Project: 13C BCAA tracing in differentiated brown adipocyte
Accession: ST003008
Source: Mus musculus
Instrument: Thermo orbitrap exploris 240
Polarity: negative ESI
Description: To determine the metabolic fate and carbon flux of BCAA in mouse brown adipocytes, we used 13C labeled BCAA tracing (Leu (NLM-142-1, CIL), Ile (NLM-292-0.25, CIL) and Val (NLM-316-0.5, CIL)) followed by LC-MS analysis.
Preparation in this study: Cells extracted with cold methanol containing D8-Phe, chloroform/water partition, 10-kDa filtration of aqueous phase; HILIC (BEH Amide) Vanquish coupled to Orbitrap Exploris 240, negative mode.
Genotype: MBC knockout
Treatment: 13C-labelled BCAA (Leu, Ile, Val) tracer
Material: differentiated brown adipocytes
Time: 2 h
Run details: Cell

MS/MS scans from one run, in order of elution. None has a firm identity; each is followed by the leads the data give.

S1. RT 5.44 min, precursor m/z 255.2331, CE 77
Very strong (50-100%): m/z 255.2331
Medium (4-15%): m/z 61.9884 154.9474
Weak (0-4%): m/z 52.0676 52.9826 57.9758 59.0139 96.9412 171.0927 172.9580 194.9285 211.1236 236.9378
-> The ion is C16H31O2-.

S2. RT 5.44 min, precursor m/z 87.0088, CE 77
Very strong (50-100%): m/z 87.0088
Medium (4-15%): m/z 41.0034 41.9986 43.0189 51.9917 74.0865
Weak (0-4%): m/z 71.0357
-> The ion is C3H3O3-. A better scan would help confirm this.

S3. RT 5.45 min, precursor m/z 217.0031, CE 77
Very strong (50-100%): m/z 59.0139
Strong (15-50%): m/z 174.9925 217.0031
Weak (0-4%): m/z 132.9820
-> Mass differences fit C2H2O to 174.9925. Fragments with one fitting formula: 59.0139 C2H3O2-.

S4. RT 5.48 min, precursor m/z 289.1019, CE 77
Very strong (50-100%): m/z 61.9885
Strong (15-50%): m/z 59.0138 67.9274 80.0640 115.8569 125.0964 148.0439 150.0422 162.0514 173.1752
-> Ion formula probably C15H17N2O2S-. This ion alone may not settle the call.

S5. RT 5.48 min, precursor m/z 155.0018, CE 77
Very strong (50-100%): m/z 59.0139 [C2H3O2- (CH4O3S lost)]
Medium (4-15%): m/z 76.9700 [CHO2S- (C2H6O3 lost)] 145.0822
Weak (0-4%): m/z 66.9897
-> Ion formula probably C3H7O5S-. A better scan would help confirm this.

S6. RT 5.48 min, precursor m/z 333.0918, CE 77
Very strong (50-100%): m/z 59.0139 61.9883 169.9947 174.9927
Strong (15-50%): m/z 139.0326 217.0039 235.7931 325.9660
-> Ion formula probably C16H17N2O4S-. A better scan would help confirm this.

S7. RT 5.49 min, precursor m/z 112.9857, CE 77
Very strong (50-100%): m/z 68.9958 [CF3- (CO2 lost)]
Medium (4-15%): m/z 112.9857 [precursor]
Weak (0-4%): m/z 40.0193
-> Tentatively Trifluoroacetic acid, O=C(O)C(F)(F)F (C2HF3O2, [M-H]-).
Candidates for C2HF3O2 [M-H]-, with the chance of each: Trifluoroacetic acid, O=C(O)C(F)(F)F: 69% | 2,2-difluoro-2-hydroxyacetyl fluoride, O=C(F)C(O)(F)F: 4% | something else: 27%

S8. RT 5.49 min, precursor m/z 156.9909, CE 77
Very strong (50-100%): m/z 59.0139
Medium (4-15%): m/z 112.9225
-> Mass differences fit H3PO4 to 59.0139. Fragments with one fitting formula: 59.0139 C2H3O2-.
